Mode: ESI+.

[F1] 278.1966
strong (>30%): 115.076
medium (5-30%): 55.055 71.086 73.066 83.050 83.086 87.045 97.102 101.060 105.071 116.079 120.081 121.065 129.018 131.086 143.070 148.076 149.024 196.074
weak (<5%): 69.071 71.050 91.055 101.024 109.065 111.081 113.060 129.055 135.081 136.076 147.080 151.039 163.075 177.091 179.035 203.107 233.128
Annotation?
Formula candidates: C13H28NO5+ 0.65. If C13H28NO5+: assigned ions: 143.070 C7H11O3+, 135.081 C9H11O+, 131.086 C10H11+, 129.055 C6H9O3+, 129.018 C5H5O4+, 121.065 C8H9O+, 115.076 C6H11O2+, 111.081 C7H11O+, 105.071 C8H9+, 101.060 C5H9O2+, 101.024 C4H5O3+, 97.102 C7H13+, 91.055 C7H7+, 87.045 C4H7O2+, 83.086 C6H11+, 83.050 C5H7O+, 73.066 C4H9O+, 71.086 C5H11+, 55.055 C4H7+. Observed at 5.7 min.

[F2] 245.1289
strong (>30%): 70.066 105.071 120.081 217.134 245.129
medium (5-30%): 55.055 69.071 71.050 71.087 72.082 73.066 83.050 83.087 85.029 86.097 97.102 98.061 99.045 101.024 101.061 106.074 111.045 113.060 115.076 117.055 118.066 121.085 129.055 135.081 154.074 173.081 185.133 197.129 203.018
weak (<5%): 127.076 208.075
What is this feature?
[M+H]+ of C14H16N2O2; probably cyclo(L-Phe-D-Pro), O=C1NC(Cc2ccccc2)C(=O)N2CCCC12 or a near isomer. (p = 0.77). Observed at 5.7 min.
Candidates for C14H16N2O2 [M+H]+, with the chance of each: cyclo(L-Phe-D-Pro), O=C1NC(Cc2ccccc2)C(=O)N2CCCC12 (0.77); O=C1NC(=O)C(Cc2ccccc2)N2CCCC12 (0.04); something else (0.19)
Assigned peaks: 55.055 = C4H7+ (C10H10N2O2 lost); 69.071 = C5H9+ (C9H8N2O2 lost); 70.066 = C4H8N+ (C10H9NO2 lost); 71.050 = C4H7O+ (C10H10N2O lost); 71.087 = C5H11+ (C9H6N2O2 lost); 72.082 = C4H10N+ (C10H7NO2 lost); 73.066 = C4H9O+ (C10H8N2O lost); 83.050 = C5H7O+ (C9H10N2O lost); 83.087 = C6H11+ (C8H6N2O2 lost); 85.029 = C4H5O2+ (C10H12N2 lost); 86.097 = C5H12N+ (C9H5NO2 lost); 97.102 = C7H13+ (C7H4N2O2 lost); 98.061 = C5H8NO+ (C9H9NO lost); 99.045 = C5H7O2+ (C9H10N2 lost); 101.061 = C5H9O2+ (C9H8N2 lost); 105.071 = C8H9+ (C6H8N2O2 lost); 111.045 = C6H7O2+ (C8H10N2 lost); 113.060 = C6H9O2+ (C8H8N2 lost); 115.076 = C6H11O2+ (C8H6N2 lost); 118.066 = C8H8N+ (C6H9NO2 lost); 120.081 = C8H10N+ (C6H7NO2 lost); 127.076 = C7H11O2+ (C7H6N2 lost); 135.081 = C9H11O+ (C5H6N2O lost); 217.134 = C13H17N2O+ (CO lost); 245.129 = precursor

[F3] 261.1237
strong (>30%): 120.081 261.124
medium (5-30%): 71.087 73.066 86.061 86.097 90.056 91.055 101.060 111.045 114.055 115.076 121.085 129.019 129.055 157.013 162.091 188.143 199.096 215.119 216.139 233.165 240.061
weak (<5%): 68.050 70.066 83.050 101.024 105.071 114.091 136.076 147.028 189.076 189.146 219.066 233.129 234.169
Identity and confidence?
Ion C14H17N2O3+, likely [M+H]+ of C14H16N2O3; structure open. Class: Carboxylic acids and derivatives. (p = 0.83). Observed at 5.7 min.
Assigned peaks: 71.087 = C5H11+ (C9H6N2O3 lost); 73.066 = C4H9O+ (C10H8N2O2 lost); 86.061 = C4H8NO+ (C10H9NO2 lost); 86.097 = C5H12N+ (C9H5NO3 lost); 90.056 = C3H8NO2+ (C11H9NO lost); 91.055 = C7H7+ (C7H10N2O3 lost); 101.060 = C5H9O2+ (C9H8N2O lost); 111.045 = C6H7O2+ (C8H10N2O lost); 114.055 = C5H8NO2+ (C9H9NO lost); 115.076 = C6H11O2+ (C8H6N2O lost); 120.081 = C8H10N+ (C6H7NO3 lost); 129.055 = C6H9O3+ (C8H8N2 lost); 162.091 = C10H12NO+ (C4H5NO2 lost); 215.119 = C13H15N2O+ (CH2O2 lost); 261.124 = precursor

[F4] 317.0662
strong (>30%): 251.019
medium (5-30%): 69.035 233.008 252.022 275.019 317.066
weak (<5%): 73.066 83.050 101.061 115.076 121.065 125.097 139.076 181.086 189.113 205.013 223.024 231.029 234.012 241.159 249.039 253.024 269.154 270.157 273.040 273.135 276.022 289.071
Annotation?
Formula candidates: C16H13O7+ 0.58. The first would be C16H12O7 as [M+H]+. If C16H13O7+: main product ions: 275.019 C13H7O7+, 251.019 C11H7O7+, 69.035 C4H5O+. Observed at 5.6 min.

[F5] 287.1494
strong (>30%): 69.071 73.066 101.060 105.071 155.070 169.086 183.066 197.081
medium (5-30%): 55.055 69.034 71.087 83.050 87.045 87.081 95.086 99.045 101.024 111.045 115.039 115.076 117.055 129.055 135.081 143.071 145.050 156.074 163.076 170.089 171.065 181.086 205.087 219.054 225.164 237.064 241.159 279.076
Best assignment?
Tentative composition C14H23O6+. (p = 0.77). Observed at 5.7 min.
Assigned peaks: 55.055 = C4H7+; 69.034 = C4H5O+; 69.071 = C5H9+; 71.087 = C5H11+; 73.066 = C4H9O+; 83.050 = C5H7O+; 87.045 = C4H7O2+; 87.081 = C5H11O+; 95.086 = C7H11+ (C7H12O6 lost); 99.045 = C5H7O2+ (C9H16O4 lost); 101.024 = C4H5O3+ (C10H18O3 lost); 101.060 = C5H9O2+ (C9H14O4 lost); 105.071 = C8H9+ (C6H14O6 lost); 111.045 = C6H7O2+ (C8H16O4 lost); 115.039 = C5H7O3+ (C9H16O3 lost); 115.076 = C6H11O2+ (C8H12O4 lost); 117.055 = C5H9O3+ (C9H14O3 lost); 129.055 = C6H9O3+ (C8H14O3 lost); 135.081 = C9H11O+ (C5H12O5 lost); 143.071 = C7H11O3+ (C7H12O3 lost); 145.050 = C6H9O4+ (C8H14O2 lost); 155.070 = C8H11O3+ (C6H12O3 lost); 169.086 = C9H13O3+ (C5H10O3 lost); 171.065 = C8H11O4+ (C6H12O2 lost); 181.086 = C10H13O3+ (C4H10O3 lost); 183.066 = C9H11O4+ (C5H12O2 lost); 197.081 = C10H13O4+ (C4H10O2 lost); 205.087 = C12H13O3+ (C2H10O3 lost)

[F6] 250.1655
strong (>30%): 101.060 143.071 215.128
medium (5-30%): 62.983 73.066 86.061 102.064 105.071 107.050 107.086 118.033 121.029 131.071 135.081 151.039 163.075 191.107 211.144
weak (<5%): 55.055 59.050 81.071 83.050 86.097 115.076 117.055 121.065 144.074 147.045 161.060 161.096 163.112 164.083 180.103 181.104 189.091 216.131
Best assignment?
Tentative composition C11H24NO5+. (p = 0.72). Observed at 5.7 min.
Assigned peaks: 55.055 = C4H7+ (C7H17NO5 lost); 73.066 = C4H9O+ (C7H15NO4 lost); 86.061 = C4H8NO+ (C7H16O4 lost); 101.060 = C5H9O2+ (C6H15NO3 lost); 105.071 = C8H9+ (C3H15NO5 lost); 107.050 = C7H7O+ (C4H17NO4 lost); 107.086 = C8H11+ (C3H13NO5 lost); 115.076 = C6H11O2+ (C5H13NO3 lost); 121.029 = C7H5O2+ (C4H19NO3 lost); 131.071 = C6H11O3+ (C5H13NO2 lost); 135.081 = C9H11O+ (C2H13NO4 lost); 161.096 = C11H13O+ (H11NO4 lost); 215.128 = C11H19O4+ (H2O + NH3 lost)

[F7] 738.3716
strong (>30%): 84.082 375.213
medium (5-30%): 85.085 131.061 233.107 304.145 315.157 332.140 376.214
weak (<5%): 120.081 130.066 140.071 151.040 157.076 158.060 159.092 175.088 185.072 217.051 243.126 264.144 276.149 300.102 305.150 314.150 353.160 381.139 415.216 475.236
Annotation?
Low-mass fragments fit 131.061 C8H7N2+, 84.082 C5H10N+. Observed at 5.7 min.

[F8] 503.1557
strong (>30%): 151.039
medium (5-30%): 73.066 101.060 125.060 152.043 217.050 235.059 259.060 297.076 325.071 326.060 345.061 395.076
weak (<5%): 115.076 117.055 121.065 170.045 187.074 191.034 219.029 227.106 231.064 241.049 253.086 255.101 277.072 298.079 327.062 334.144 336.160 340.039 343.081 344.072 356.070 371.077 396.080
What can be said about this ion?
Low-mass fragments fit 125.060 C7H9O2+, 101.060 C5H9O2+. Observed at 5.7 min.

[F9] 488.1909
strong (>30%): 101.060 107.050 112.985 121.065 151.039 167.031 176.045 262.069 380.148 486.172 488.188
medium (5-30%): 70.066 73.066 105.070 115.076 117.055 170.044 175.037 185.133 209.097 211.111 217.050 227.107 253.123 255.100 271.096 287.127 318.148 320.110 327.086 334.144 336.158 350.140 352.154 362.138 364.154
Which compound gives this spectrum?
Low-mass fragments fit 121.065 C8H9O+, 117.055 C5H9O3+, 115.076 C6H11O2+, 107.050 C7H7O+, 105.070 C8H9+, 101.060 C5H9O2+, 73.066 C4H9O+, 70.066 C4H8N+. Observed at 5.8 min.

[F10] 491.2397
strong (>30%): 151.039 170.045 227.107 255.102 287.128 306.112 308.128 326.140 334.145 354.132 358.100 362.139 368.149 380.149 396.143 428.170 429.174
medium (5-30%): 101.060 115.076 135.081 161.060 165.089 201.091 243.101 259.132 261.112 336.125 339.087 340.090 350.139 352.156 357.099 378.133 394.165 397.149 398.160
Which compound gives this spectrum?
Low-mass fragments fit 135.081 C9H11O+, 115.076 C6H11O2+, 101.060 C5H9O2+. Observed at 5.6 min.

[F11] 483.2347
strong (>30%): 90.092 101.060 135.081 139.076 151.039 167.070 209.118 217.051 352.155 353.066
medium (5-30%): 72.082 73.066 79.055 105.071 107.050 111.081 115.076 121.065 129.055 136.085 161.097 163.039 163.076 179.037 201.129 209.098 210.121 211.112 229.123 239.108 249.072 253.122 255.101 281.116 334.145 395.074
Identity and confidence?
Low-mass fragments fit 135.081 C9H11O+, 121.065 C8H9O+, 115.076 C6H11O2+, 111.081 C7H11O+, 105.071 C8H9+, 101.060 C5H9O2+, 90.092 C4H12NO+, 79.055 C6H7+. Observed at 5.7 min.

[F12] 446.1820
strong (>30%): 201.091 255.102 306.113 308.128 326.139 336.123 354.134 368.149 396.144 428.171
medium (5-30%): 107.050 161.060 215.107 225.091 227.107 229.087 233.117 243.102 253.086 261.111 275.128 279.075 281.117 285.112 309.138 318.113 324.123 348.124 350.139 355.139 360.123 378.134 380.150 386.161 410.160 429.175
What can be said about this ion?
Tentative composition C23H28NO8+. (p = 0.79). Observed at 5.6 min.
Assigned peaks: 107.050 = C7H7O+; 161.060 = C10H9O2+; 201.091 = C13H13O2+; 215.107 = C14H15O2+; 225.091 = C15H13O2+; 227.107 = C15H15O2+; 229.087 = C14H13O3+; 233.117 = C14H17O3+; 243.102 = C15H15O3+; 253.086 = C16H13O3+ (C7H15NO5 lost); 255.102 = C16H15O3+ (C7H13NO5 lost); 275.128 = C16H19O4+ (C7H9NO4 lost); 279.075 = C13H13NO6+•; 281.117 = C18H17O3+ (C5H11NO5 lost); 285.112 = C17H17O4+ (C6H11NO4 lost); 308.128 = C19H18NO3+ (C4H10O5 lost); 309.138 = C19H19NO3+•; 318.113 = C20H16NO3+ (C3H12O5 lost); 324.123 = C19H18NO4+ (C4H10O4 lost); 326.139 = C19H20NO4+ (C4H8O4 lost); 336.123 = C20H18NO4+ (C3H10O4 lost); 348.124 = C21H18NO4+ (C2H10O4 lost); 350.139 = C21H20NO4+ (C2H8O4 lost); 354.134 = C20H20NO5+ (C3H8O3 lost); 360.123 = C22H18NO4+ (CH10O4 lost); 368.149 = C21H22NO5+ (C2H6O3 lost); 378.134 = C22H20NO5+ (CH8O3 lost); 380.150 = C22H22NO5+ (CH6O3 lost); 386.161 = C21H24NO6+ (C2H4O2 lost); 396.144 = C22H22NO6+ (CH6O2 lost); 410.160 = C23H24NO6+ (2 H2O lost); 428.171 = C23H26NO7+ (H2O lost)

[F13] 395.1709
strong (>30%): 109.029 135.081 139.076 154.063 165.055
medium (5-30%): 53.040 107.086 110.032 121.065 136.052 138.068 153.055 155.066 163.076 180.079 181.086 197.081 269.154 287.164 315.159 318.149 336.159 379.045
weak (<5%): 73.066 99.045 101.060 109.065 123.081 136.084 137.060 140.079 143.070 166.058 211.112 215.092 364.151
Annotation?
Formula candidates: C21H23N4O4+ 0.54; C20H27O8+ 0.46. The first would be C21H22N4O4 as [M+H]+. If C21H23N4O4+: main product ions: 269.154 C18H21O2+, 197.081 C10H13O4+, 181.086 C10H13O3+, 165.055 C9H9O3+, 163.076 C10H11O2+, 153.055 C8H9O3+, 139.076 C8H11O2+, 135.081 C9H11O+, 121.065 C8H9O+, 109.065 C7H9O+, 109.029 C6H5O2+, 107.086 C8H11+, 101.060 C5H9O2+, 53.040 C4H5+. Observed at 5.6 min.

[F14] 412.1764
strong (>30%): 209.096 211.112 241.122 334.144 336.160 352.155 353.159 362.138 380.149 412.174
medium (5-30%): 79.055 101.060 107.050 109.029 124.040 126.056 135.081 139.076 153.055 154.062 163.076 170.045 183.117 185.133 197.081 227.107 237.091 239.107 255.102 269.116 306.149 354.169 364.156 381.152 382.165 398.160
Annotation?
Likely metal adduct ion. (p = 0.51). Observed at 5.6 min.

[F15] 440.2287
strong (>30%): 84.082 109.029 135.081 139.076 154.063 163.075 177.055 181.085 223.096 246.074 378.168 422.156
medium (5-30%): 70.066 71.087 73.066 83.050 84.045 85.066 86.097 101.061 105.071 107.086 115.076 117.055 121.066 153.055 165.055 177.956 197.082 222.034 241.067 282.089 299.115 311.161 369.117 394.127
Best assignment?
Low-mass fragments fit 135.081 C9H11O+, 121.066 C8H9O+, 117.055 C5H9O3+, 115.076 C6H11O2+, 109.029 C6H5O2+, 107.086 C8H11+, 105.071 C8H9+, 101.061 C5H9O2+, 86.097 C5H12N+, 85.066 C5H9O+, 84.082 C5H10N+, 84.045 C4H6NO+, 83.050 C5H7O+. Observed at 5.6 min.

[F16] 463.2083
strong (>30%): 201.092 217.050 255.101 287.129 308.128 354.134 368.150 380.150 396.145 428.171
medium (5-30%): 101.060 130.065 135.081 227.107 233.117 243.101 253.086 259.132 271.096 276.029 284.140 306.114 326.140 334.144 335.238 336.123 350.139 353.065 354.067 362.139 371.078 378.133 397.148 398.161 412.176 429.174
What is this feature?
Tentative composition C23H31N2O8+. Another ion of the same compound would help confirm this. (p = 0.62). Observed at 5.6 min.
Assigned peaks: 101.060 = C5H9O2+; 130.065 = C9H8N+; 135.081 = C9H11O+; 201.092 = C13H13O2+; 217.050 = C12H9O4+; 227.107 = C15H15O2+; 233.117 = C14H17O3+; 243.101 = C15H15O3+; 253.086 = C16H13O3+; 255.101 = C16H15O3+; 259.132 = C16H19O3+; 271.096 = C16H15O4+ (C7H16N2O4 lost); 284.140 = C18H20O3+•; 287.129 = C17H19O4+ (C6H12N2O4 lost); 308.128 = C16H20O6+•; 326.140 = C19H20NO4+ (C4H11NO4 lost); 334.144 = C21H20NO3+ (C2H11NO5 lost); 336.123 = C20H18NO4+ (C3H13NO4 lost); 350.139 = C21H20NO4+ (C2H11NO4 lost); 354.134 = C20H20NO5+ (C3H11NO3 lost); 362.139 = C22H20NO4+ (CH11NO4 lost); 368.150 = C21H22NO5+ (C2H9NO3 lost); 378.133 = C19H22O8+•; 380.150 = C22H22NO5+ (CH9NO3 lost); 396.145 = C22H22NO6+ (CH9NO2 lost); 398.161 = C22H24NO6+ (CH7NO2 lost); 428.171 = C23H26NO7+ (H2O + NH3 lost)

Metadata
Sample origin: Fusarium fujikuroi
MS platform: Q Exactive
Study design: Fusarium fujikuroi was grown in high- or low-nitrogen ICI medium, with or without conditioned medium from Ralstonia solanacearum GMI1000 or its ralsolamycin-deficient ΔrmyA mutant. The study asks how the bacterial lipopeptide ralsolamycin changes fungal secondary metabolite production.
This injection: medium: low-nitrogen ICI medium (6 mM NH4NO3); treatment: unconditioned medium control; material: culture extract
Dataset: Fusarium
Tags: Co-Culture 10% ICI 100% ICI
